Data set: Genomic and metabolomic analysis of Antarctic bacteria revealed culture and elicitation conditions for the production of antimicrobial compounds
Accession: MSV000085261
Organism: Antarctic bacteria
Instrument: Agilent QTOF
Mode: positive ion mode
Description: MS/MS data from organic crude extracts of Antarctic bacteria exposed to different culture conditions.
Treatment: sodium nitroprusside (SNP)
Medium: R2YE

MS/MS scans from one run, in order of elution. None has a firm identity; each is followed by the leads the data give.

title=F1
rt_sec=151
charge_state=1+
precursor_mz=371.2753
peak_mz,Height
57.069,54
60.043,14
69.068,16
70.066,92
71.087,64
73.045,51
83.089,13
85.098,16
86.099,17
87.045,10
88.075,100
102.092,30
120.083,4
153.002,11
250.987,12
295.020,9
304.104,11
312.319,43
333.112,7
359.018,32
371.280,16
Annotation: Low-mass fragments fit 88.075 C4H10NO+, 87.045 C4H7O2+, 70.066 C4H8N+, 60.043 C2H6NO+, 57.069 C4H9+.

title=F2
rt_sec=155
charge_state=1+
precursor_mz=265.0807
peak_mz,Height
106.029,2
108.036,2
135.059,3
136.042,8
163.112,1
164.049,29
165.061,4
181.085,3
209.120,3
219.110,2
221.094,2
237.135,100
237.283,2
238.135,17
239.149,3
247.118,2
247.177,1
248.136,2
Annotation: Ion formula C12H13N2O5+; adduct and structure open. This scan alone may not settle the call. Some main peaks are unassigned, so the spectrum may be mixed.

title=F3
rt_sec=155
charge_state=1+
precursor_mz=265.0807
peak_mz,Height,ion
53.018,8,
56.029,8,
57.017,9,
57.032,4,C3H5O+
63.004,9,
74.041,2,
80.037,47,
81.037,4,
90.024,15,
95.059,3,
104.043,1,
106.025,3,
107.028,3,
108.041,100,
109.037,7,
117.044,4,C7H5N2+ (loss of C5H8O5)
118.026,2,
118.050,1,
126.056,4,
135.059,21,
136.044,88,
137.047,8,
146.032,15,
146.064,5,
147.035,2,
148.042,2,
174.075,4,
191.106,3,
Annotation: Ion formula C12H13N2O5+; adduct and structure open. This scan alone may not settle the call.
Candidates, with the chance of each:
CC1OC(=O)C1NC(=O)c1cccc(NC=O)c1O as [M+H]+ (in silico) 0.07
Streptomyceamide B, CC1OC(=O)c2cccc(NC=O)c2OC(=O)C1N as [M+H]+ 0.06
N-(3-formamido-2-hydroxybenzoyl)-l-threonine, CC(O)C(NC(=O)c1cccc(NC=O)c1O)C(=O)O as [M+H-H2O]+ 0.06
CC1OC(c2cccc(NC=O)c2O)=NC1C(=O)O as [M+H]+ (in silico) 0.05
not listed 0.76

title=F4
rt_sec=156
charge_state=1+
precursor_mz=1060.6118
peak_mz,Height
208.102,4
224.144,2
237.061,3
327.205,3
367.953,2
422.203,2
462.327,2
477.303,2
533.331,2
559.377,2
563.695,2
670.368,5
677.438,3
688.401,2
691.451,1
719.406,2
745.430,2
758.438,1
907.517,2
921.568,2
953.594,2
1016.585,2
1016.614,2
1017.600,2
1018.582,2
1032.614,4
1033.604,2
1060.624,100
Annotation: Losses from the precursor: HCN to 1033.604, CO to 1032.614, HNCO to 1017.600.

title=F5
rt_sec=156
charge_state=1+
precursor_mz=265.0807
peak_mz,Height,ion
74.059,5,C3H8NO+ (loss of C9H5NO4)
136.041,8,
137.049,9,
163.087,6,C9H11N2O+ (loss of C3H2O4)
164.032,39,C8H6NO3+ (loss of C4H7NO2)
165.041,1,
166.043,4,
209.089,7,
220.079,2,
237.044,1,
237.087,100,C11H13N2O4+ (loss of CO)
238.091,13,
265.082,98,C12H13N2O5+ precursor
Annotation: Ion formula C12H13N2O5+; adduct and structure open. This scan alone may not settle the call.
Candidates, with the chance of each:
CC1OC(=O)C1NC(=O)c1cccc(NC=O)c1O as [M+H]+ (in silico) 0.07
Streptomyceamide B, CC1OC(=O)c2cccc(NC=O)c2OC(=O)C1N as [M+H]+ 0.06
N-(3-formamido-2-hydroxybenzoyl)-l-threonine, CC(O)C(NC(=O)c1cccc(NC=O)c1O)C(=O)O as [M+H-H2O]+ 0.06
CC1OC(c2cccc(NC=O)c2O)=NC1C(=O)O as [M+H]+ (in silico) 0.05
not listed 0.76

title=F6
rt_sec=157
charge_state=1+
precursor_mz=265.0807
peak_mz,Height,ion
56.047,6,
57.034,8,C3H5O+
63.023,12,C5H3+
68.047,4,
79.046,5,
80.050,33,C5H6N+ (loss of C7H7NO5)
81.050,2,
90.034,12,C6H4N+ (loss of C6H9NO5)
92.050,3,
95.068,9,
106.027,2,
108.044,100,C6H6NO+ (loss of C6H7NO4)
109.048,6,
118.031,10,
119.058,4,
130.033,2,
135.051,5,
135.065,9,
136.039,98,C7H6NO2+ (loss of C5H7NO3)
137.041,18,
138.043,6,
146.023,21,
147.050,9,
165.109,4,
181.062,3,
191.085,3,
206.993,2,
Annotation: Ion formula C12H13N2O5+; adduct and structure open. This scan alone may not settle the call.
Candidates, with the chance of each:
CC1OC(=O)C1NC(=O)c1cccc(NC=O)c1O as [M+H]+ (in silico) 0.07
Streptomyceamide B, CC1OC(=O)c2cccc(NC=O)c2OC(=O)C1N as [M+H]+ 0.06
N-(3-formamido-2-hydroxybenzoyl)-l-threonine, CC(O)C(NC(=O)c1cccc(NC=O)c1O)C(=O)O as [M+H-H2O]+ 0.06
CC1OC(c2cccc(NC=O)c2O)=NC1C(=O)O as [M+H]+ (in silico) 0.05
not listed 0.76

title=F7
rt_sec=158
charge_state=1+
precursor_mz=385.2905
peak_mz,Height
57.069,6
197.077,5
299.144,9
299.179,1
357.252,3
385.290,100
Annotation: Ion formula probably C20H42NaO5+. This ion alone may not settle the call.

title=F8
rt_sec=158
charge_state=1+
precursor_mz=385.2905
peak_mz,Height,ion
57.071,90,C4H9+
83.081,16,
95.082,37,
103.051,100,
103.071,4,
133.064,32,
313.327,17,
Annotation: Likely 3,6,9,12-Tetraoxatetracosan-1-ol, CCCCCCCCCCCCOCCOCCOCCOCCO or a close isomer (C20H42O5, [M+Na]+). This ion alone may not settle the call.

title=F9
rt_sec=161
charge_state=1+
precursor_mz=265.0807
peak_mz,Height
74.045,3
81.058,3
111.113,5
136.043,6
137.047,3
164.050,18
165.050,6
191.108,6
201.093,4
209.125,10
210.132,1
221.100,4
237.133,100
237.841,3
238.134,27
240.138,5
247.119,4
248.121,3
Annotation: Ion formula C12H13N2O5+; adduct and structure open. This scan alone may not settle the call. Some main peaks are unassigned, so the spectrum may be mixed.

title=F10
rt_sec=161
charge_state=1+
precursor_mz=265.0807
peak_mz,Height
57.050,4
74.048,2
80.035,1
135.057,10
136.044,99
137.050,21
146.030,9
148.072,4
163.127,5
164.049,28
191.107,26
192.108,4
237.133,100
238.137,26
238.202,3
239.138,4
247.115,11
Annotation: Ion formula C12H13N2O5+; adduct and structure open. This scan alone may not settle the call. Some main peaks are unassigned, so the spectrum may be mixed.

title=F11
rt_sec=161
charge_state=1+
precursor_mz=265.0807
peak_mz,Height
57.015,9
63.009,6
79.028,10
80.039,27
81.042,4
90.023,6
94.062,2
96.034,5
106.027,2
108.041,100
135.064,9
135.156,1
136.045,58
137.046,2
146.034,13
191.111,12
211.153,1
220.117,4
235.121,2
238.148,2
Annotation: Ion formula C12H13N2O5+; adduct and structure open. This scan alone may not settle the call. Some main peaks are unassigned, so the spectrum may be mixed.

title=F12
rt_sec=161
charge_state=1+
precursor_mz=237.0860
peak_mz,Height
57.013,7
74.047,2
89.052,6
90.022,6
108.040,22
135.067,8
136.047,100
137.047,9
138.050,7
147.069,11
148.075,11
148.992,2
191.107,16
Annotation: Tentative formulas, best first: C11H13N2O4+, score 0.78. Top candidate: [M+H]+ of C11H12N2O4.

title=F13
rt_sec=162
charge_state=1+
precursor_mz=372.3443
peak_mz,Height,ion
87.045,10,C4H7O2+
88.076,1,C4H10NO+
120.082,2,C8H10N+
283.256,2,
287.302,1,
300.293,2,
312.314,2,
313.338,1,
356.066,1,
357.263,1,
372.347,100,C22H46NO3+ precursor
Annotation: Ion formula probably C22H46NO3+. This scan alone may not settle the call.

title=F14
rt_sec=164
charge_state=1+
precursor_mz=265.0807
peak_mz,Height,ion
56.051,2,
74.059,3,
84.043,5,C4H6NO+ (loss of C8H7NO4)
102.053,4,
106.032,4,
108.045,4,C6H6NO+ (loss of C6H7NO4)
120.050,3,
120.157,1,
135.064,2,
136.017,3,
136.040,95,C7H6NO2+ (loss of C5H7NO3)
137.039,3,
137.052,3,
145.992,2,
146.023,5,
163.089,2,
164.033,8,C8H6NO3+ (loss of C4H7NO2)
164.098,2,
165.030,1,
175.089,3,
191.083,21,C10H11N2O2+ (loss of C2H2O3)
192.079,3,
193.065,1,
201.066,2,
206.086,2,
237.089,100,
238.089,13,
265.082,4,C12H13N2O5+ precursor
Annotation: Ion formula C12H13N2O5+; adduct and structure open.
Candidates, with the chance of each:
CC1OC(=O)C1NC(=O)c1cccc(NC=O)c1O as [M+H]+ (in silico) 0.07
Streptomyceamide B, CC1OC(=O)c2cccc(NC=O)c2OC(=O)C1N as [M+H]+ 0.07
N-(3-formamido-2-hydroxybenzoyl)-l-threonine, CC(O)C(NC(=O)c1cccc(NC=O)c1O)C(=O)O as [M+H-H2O]+ 0.06
CC1OC(c2cccc(NC=O)c2O)=NC1C(=O)O as [M+H]+ (in silico) 0.06
not listed 0.74

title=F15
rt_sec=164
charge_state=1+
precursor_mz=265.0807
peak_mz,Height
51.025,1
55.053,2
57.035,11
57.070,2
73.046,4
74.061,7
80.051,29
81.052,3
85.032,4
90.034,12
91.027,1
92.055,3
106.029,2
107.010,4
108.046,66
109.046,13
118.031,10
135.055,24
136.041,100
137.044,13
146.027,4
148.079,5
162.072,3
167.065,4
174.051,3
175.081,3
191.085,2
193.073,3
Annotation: Ion formula C12H13N2O5+; adduct and structure open. This scan alone may not settle the call. Some main peaks are unassigned, so the spectrum may be mixed.

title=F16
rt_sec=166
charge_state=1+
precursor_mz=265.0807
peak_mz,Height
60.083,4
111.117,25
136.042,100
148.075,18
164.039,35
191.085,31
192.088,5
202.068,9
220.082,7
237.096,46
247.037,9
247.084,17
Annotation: Ion formula C12H13N2O5+; adduct and structure open. This scan alone may not settle the call. Some main peaks are unassigned, so the spectrum may be mixed.

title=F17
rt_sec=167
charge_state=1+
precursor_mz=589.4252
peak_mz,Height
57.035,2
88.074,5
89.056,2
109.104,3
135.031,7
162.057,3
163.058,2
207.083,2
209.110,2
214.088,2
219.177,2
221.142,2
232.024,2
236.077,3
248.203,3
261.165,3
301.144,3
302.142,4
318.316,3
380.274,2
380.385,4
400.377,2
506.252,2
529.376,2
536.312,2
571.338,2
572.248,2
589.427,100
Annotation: Ion formula probably C30H62NaO9+. This ion alone may not settle the call.

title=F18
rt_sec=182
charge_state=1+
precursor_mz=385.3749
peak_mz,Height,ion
58.063,4,
85.101,1,C6H13+
127.045,1,
175.128,1,
223.201,1,
239.237,2,C16H31O+ (loss of C7H18N2O)
297.286,1,
324.325,36,C21H42NO+ (loss of C2H7NO)
325.328,7,
326.329,1,
368.247,3,
368.353,1,
369.257,1,
370.265,2,
385.377,100,C23H49N2O2+ precursor
Annotation: Ion formula probably C23H49N2O2+.
Candidates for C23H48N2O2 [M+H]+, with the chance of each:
N,N-dimethyl-3-(octadecanoylamino)propan-1-amine oxide, CCCCCCCCCCCCCCCCCC(=O)NCCC[N+](C)(C)[O-] 0.49
not listed 0.51

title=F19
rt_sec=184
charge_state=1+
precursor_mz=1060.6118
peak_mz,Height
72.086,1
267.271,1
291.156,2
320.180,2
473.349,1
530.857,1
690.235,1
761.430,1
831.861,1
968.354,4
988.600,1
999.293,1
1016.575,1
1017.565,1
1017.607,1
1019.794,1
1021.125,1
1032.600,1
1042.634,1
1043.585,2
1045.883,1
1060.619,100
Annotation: Losses from the precursor: NH3 to 1043.585, HNCO to 1017.607.
